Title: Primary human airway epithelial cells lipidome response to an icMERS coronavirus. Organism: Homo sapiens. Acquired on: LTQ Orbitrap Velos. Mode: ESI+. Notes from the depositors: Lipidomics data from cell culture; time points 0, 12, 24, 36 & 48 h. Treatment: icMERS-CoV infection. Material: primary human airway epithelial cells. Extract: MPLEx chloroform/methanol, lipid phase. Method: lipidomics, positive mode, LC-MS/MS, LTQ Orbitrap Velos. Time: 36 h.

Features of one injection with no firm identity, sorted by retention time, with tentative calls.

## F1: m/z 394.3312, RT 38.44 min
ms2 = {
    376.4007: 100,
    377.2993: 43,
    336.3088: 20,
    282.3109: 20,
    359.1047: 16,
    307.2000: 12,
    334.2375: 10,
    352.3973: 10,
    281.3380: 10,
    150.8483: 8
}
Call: Ion formula probably C24H44NO3+. Much of the strong signal is not assigned to this ion.

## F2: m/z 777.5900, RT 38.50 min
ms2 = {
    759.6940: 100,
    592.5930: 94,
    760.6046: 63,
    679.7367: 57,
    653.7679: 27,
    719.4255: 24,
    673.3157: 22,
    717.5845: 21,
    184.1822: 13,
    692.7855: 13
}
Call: Ion formula probably C45H82N2O6P+. This scan alone may not settle the call. Much of the strong signal is not assigned to this ion.

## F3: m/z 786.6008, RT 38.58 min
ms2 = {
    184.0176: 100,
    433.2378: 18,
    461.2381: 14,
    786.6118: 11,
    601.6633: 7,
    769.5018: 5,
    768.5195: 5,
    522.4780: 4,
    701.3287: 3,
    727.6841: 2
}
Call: Ion formula probably C44H85NO8P+.

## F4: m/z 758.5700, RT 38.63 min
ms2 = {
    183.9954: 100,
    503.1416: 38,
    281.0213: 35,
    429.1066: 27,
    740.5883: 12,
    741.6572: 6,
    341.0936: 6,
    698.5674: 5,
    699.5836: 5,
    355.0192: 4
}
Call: Probably PC 34:2, C42H80NO8P, as [M+H]+.

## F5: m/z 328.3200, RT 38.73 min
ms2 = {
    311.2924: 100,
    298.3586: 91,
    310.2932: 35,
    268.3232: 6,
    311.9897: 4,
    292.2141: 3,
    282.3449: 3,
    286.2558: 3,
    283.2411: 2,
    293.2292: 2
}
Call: Ion formula probably C20H42NO2+. Much of the strong signal is not assigned to this ion.

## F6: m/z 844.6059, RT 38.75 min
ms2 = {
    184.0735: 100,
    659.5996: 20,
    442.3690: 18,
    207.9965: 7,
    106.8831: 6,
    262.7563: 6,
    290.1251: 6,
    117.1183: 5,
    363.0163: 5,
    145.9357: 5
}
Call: Ion C46H87NO10P+, likely [M+H]+ of C46H86NO10P; structure open. Estimated probability 0.72.
Peaks: 659.5996 C43H79O4+; 442.3690 C29H48NO2+; 290.1251 C12H20NO7+; 184.0735 C5H15NO4P+

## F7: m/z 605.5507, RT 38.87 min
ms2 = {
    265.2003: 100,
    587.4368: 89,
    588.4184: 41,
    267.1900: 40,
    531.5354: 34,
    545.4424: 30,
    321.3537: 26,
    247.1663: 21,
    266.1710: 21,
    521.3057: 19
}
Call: Ion formula C39H73O4+; adduct and structure open. This scan alone may not settle the call.

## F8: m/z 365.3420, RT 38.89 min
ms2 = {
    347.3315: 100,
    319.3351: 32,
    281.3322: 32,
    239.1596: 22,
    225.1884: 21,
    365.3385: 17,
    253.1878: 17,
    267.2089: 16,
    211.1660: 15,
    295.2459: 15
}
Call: Ion C24H45O2+, likely [M+H]+ of C24H44O2; structure open.

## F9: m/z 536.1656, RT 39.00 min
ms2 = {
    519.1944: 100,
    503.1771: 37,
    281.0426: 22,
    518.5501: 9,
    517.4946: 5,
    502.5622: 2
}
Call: Likely siloxane background ion. This scan alone may not settle the call. Estimated probability 0.93.

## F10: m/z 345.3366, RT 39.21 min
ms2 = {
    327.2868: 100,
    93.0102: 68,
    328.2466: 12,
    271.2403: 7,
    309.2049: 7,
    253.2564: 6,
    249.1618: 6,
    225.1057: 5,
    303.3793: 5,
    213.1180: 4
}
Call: Ion formula probably C21H45O3+. This scan alone may not settle the call. Much of the strong signal is not assigned to this ion.

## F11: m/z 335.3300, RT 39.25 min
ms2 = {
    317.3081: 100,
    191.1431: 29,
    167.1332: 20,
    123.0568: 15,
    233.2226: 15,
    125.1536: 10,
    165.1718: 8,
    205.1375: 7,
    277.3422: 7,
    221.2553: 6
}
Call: Ion formula C23H43O+; adduct and structure open. This scan alone may not settle the call. Much of the strong signal is not assigned to this ion.

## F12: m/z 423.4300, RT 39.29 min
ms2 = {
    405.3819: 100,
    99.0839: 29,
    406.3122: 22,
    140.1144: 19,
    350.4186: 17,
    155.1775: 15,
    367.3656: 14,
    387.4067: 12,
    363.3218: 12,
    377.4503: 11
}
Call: Ion formula probably C27H55N2O+. This scan alone may not settle the call. Much of the strong signal is not assigned to this ion.

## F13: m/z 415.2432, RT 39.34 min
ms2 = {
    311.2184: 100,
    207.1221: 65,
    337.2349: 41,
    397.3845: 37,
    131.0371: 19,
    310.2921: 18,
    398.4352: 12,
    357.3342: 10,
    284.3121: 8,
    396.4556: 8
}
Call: Tentative formulas, best first: C20H35N2O7+ 0.12. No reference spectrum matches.

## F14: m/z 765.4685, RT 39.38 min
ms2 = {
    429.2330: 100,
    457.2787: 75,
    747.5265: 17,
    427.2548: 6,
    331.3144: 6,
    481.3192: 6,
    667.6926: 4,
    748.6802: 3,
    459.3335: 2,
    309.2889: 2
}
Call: Ion formula C40H71NaO10P+; adduct and structure open. This scan alone may not settle the call. Much of the strong signal is not assigned to this ion.

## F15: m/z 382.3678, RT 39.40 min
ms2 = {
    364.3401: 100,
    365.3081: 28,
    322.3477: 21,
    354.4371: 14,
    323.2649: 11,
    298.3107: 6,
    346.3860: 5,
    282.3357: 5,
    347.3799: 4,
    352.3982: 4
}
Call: Ion formula probably C24H48NO2+. Much of the strong signal is not assigned to this ion.
